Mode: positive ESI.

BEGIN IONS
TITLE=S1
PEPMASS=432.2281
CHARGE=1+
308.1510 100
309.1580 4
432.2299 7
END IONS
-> Best ion formula, uncertain: C26H30N3O3+. tR 7.2 min.
Peak assignments: m/z 308.1510 C19H20N2O2+•; m/z 432.2299 C26H30N3O3+ (precursor)

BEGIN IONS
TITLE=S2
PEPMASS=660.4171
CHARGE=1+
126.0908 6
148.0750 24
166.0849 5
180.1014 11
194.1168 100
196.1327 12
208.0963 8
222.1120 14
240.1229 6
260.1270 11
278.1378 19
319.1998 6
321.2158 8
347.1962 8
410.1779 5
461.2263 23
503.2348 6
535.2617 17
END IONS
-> Ion formula C30H62NO14+; adduct and structure open. A better scan would help confirm this. tR 7.2 min.
Peak assignments: m/z 166.0849 C9H12NO2+; m/z 180.1014 C10H14NO2+; m/z 194.1168 C11H16NO2+; m/z 196.1327 C11H18NO2+; m/z 208.0963 C11H14NO3+; m/z 222.1120 C12H16NO3+; m/z 240.1229 C12H18NO4+; m/z 260.1270 C15H18NO3+; m/z 278.1378 C15H20NO4+

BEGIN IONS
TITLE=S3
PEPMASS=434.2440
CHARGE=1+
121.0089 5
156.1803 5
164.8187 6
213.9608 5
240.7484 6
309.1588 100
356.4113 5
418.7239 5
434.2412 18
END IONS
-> Best ion formula, uncertain: C26H32N3O3+. tR 7.3 min.
Peak assignments: m/z 309.1588 C19H21N2O2+ loss of C7H11NO; m/z 434.2412 C26H32N3O3+ (precursor)

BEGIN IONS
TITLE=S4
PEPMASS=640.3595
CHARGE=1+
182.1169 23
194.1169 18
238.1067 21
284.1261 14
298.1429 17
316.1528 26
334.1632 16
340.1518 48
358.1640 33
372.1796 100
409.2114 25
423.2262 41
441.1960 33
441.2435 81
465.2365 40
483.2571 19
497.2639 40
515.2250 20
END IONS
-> Best ion formula, uncertain: C35H50N3O8+. tR 7.7 min.
Peak assignments: m/z 182.1169 C10H16NO2+; m/z 194.1169 C11H16NO2+; m/z 238.1067 C12H16NO4+; m/z 284.1261 C17H18NO3+; m/z 298.1429 C18H20NO3+; m/z 316.1528 C18H22NO4+; m/z 334.1632 C18H24NO5+; m/z 340.1518 C20H22NO4+; m/z 358.1640 C20H24NO5+; m/z 372.1796 C21H26NO5+; m/z 409.2114 C24H29N2O4+; m/z 423.2262 C25H31N2O4+; m/z 441.2435 C21H35N3O7+•; m/z 465.2365 C27H33N2O5+ loss of C8H17NO3; m/z 483.2571 C23H37N3O8+•; m/z 497.2639 C28H37N2O6+ loss of C7H13NO2; m/z 515.2250 C26H33N3O8+•

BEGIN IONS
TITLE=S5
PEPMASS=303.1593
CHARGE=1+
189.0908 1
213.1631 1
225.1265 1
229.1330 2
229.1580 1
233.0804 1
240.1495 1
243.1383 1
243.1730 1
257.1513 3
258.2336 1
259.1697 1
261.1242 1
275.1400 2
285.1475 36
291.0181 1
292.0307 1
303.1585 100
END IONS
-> Likely formula C18H22O4 ([M+H]+, ion C18H23O4+). tR 7.9 min.
Peak assignments: m/z 285.1475 C18H21O3+ loss of H2O; m/z 303.1585 C18H23O4+ (precursor)
Candidates for C18H22O4 [M+H]+, with the chance of each: 5% CC1(C)CCCC2(C)c3cc(O)c(C(=O)O)cc3C(=O)CC12 (in silico); 5% Compound3 from S.guyanensis, CC1(C)C(=O)CCC2(C)c3cc(O)c(C(=O)O)cc3CCC12; 4% CC1=C2C=C3CCC4C(C)(C)OC(=O)C4(C)C3CC2OC1=O; 3% CC1=CC2c3c(cc(C)c(C(=O)O)c3O)OC(C)(C)C2CC1; 83% something else

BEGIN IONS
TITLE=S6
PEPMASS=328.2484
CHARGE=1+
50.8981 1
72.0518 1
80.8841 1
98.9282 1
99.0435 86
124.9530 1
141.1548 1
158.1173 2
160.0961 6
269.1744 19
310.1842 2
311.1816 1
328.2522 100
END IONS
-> Neutral losses: C3H9N to 269.1744. Tentative formulas, best first: C18H34NO4+, score 0.85. If C18H34NO4+: main product ions: 269.1744 C15H25O4+, 160.0961 C7H14NO3+, 99.0435 C5H7O2+. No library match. tR 8.0 min.

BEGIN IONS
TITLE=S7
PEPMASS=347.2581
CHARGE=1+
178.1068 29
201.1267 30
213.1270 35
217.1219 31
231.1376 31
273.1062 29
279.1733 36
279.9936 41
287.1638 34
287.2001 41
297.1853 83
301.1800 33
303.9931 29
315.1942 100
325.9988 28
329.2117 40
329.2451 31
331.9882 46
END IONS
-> Best ion formula, uncertain: C22H35O3+. tR 8.1 min.

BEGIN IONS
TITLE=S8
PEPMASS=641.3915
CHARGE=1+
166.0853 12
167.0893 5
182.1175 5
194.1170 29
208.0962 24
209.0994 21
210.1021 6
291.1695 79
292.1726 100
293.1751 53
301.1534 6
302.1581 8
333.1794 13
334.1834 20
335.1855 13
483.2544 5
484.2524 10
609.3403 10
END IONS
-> Tentative formulas, best first: C35H53N4O7+, score 0.08. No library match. tR 8.3 min.

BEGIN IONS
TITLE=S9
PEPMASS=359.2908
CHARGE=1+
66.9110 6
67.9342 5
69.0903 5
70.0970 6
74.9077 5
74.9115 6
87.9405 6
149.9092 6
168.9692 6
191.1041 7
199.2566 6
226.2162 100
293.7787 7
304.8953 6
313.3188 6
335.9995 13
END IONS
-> Likely formula C19H38N2O4 ([M+H]+, ion C19H39N2O4+). A better scan would help confirm this. tR 8.4 min.
Peak assignments: m/z 226.2162 C14H28NO+ loss of C5H11NO3
Candidates for C19H38N2O4 [M+H]+, with the chance of each: 17% CCCCCCCCCCCC(=O)NCCN(CCO)CCC(=O)O; 6% CCCCCCCCCCCC(=O)NCCN(CCO)C(C)C(=O)O; 77% something else

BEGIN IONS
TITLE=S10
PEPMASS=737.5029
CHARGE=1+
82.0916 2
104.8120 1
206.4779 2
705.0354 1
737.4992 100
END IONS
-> Best ion formula, uncertain: C36H74NaO13+. This ion alone may not settle the call. tR 9.0 min.

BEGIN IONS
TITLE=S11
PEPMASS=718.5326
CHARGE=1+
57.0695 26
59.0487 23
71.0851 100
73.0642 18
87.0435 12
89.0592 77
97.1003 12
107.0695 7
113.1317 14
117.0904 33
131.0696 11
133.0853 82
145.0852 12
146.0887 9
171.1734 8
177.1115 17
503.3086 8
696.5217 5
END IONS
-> Best ion formula, uncertain: C35H76NO13+. tR 9.7 min.
Peak assignments: m/z 57.0695 C4H9+; m/z 59.0487 C3H7O+; m/z 71.0851 C5H11+; m/z 73.0642 C4H9O+; m/z 87.0435 C4H7O2+; m/z 89.0592 C4H9O2+; m/z 97.1003 C7H13+; m/z 107.0695 C4H11O3+; m/z 113.1317 C8H17+; m/z 117.0904 C6H13O2+; m/z 131.0696 C6H11O3+; m/z 133.0853 C6H13O3+; m/z 145.0852 C7H13O3+; m/z 171.1734 C11H23O+; m/z 177.1115 C8H17O4+
Candidates for C35H72O13 [M+NH4]+, with the chance of each: 21% CCCCCCCCOCC(C)OCC(C)OCC(C)OCCOCCOCCOCCOCCOCCOCCOCCOCCO (in silico); 79% something else

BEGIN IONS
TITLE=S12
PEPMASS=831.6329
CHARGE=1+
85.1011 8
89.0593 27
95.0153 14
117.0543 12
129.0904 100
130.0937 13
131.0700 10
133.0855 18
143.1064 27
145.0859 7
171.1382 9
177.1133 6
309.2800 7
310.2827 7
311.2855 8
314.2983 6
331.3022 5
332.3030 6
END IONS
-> Small ions: 145.0859 C7H13O3+, 143.1064 C8H15O2+, 133.0855 C6H13O3+, 131.0700 C6H11O3+, 129.0904 C7H13O2+, 117.0543 C5H9O3+, 89.0593 C4H9O2+, 85.1011 C6H13+. Formula: undetermined. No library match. tR 10.8 min.

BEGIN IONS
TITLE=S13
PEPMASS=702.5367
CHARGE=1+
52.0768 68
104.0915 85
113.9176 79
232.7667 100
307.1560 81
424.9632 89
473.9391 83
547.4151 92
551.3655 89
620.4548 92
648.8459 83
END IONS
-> Best ion formula, uncertain: C35H76NO12+. A better scan would help confirm this. tR 11.6 min.

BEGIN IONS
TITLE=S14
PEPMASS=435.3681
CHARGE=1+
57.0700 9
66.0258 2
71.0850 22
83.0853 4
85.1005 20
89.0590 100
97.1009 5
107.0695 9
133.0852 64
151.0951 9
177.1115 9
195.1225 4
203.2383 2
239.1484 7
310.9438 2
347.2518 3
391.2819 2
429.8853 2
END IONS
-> Tentatively CCCCCCCCCCCCCCOCCOCCOCCOCCOCCO or a related isomer (C24H50O6, [M+H]+). Likely class: Organooxygen compounds. tR 11.8 min.
Peak assignments: m/z 57.0700 C4H9+; m/z 71.0850 C5H11+; m/z 83.0853 C6H11+; m/z 85.1005 C6H13+; m/z 97.1009 C7H13+; m/z 107.0695 C4H11O3+; m/z 151.0951 C6H15O4+; m/z 239.1484 C10H23O6+ loss of C14H28
Candidates for C24H50O6 [M+H]+, with the chance of each: 53% CCCCCCCCCCCCCCOCCOCCOCCOCCOCCO; 47% something else

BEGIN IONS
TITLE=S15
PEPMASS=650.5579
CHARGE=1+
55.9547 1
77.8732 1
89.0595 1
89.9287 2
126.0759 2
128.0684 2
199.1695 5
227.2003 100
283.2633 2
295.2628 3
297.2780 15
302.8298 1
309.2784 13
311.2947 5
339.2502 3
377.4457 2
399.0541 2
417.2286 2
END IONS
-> Tentative formulas, best first: C36H76NO8+, score 0.49. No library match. tR 12.9 min.

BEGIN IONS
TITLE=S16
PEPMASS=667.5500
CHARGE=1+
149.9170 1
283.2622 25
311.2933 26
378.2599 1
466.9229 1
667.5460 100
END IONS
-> Tentative formulas, best first: C40H75O7+, score 0.32. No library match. tR 13.1 min.

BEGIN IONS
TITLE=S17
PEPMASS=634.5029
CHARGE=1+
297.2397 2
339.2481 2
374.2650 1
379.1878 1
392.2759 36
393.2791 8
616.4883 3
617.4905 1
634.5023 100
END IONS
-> Tentative formulas, best first: C36H69NNaO6+, score 0.18. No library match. tR 13.9 min.

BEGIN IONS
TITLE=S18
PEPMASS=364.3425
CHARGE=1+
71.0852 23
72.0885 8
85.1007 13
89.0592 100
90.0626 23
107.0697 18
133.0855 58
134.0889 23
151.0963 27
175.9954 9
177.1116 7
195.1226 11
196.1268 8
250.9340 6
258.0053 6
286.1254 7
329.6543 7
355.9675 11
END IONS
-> Tentatively 2-[2-(2-tetradecoxyethoxy)ethoxy]ethanol, CCCCCCCCCCCCCCOCCOCCOCCO or a related isomer (C20H42O4, [M+NH4]+). tR 14.2 min.
Peak assignments: m/z 71.0852 C5H11+; m/z 85.1007 C6H13+; m/z 107.0697 C4H11O3+; m/z 151.0963 C6H15O4+
Candidates for C20H42O4 [M+NH4]+, with the chance of each: 49% 2-[2-(2-tetradecoxyethoxy)ethoxy]ethanol, CCCCCCCCCCCCCCOCCOCCOCCO; 51% something else

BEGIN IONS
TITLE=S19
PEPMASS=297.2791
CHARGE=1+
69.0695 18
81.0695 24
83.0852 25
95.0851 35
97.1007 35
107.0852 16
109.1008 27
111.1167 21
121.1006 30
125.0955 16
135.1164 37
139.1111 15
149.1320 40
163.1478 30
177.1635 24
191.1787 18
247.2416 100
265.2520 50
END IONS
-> Likely formula C19H36O2 ([M+H]+, ion C19H37O2+). tR 15.1 min.
Peak assignments: m/z 69.0695 C5H9+; m/z 81.0695 C6H9+; m/z 83.0852 C6H11+; m/z 95.0851 C7H11+; m/z 97.1007 C7H13+; m/z 107.0852 C8H11+ loss of C11H26O2; m/z 109.1008 C8H13+ loss of C11H24O2; m/z 111.1167 C8H15+ loss of C11H22O2; m/z 121.1006 C9H13+ loss of C10H24O2; m/z 125.0955 C8H13O+ loss of C11H24O; m/z 135.1164 C10H15+ loss of C9H22O2; m/z 139.1111 C9H15O+ loss of C10H22O; m/z 149.1320 C11H17+ loss of C8H20O2; m/z 163.1478 C12H19+ loss of C7H18O2; m/z 247.2416 C18H31+ loss of CH6O2; m/z 265.2520 C18H33O+ loss of CH4O

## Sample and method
Source given for the study: environmental samples
Acquired on: LTQ Orbitrap Elite
Material: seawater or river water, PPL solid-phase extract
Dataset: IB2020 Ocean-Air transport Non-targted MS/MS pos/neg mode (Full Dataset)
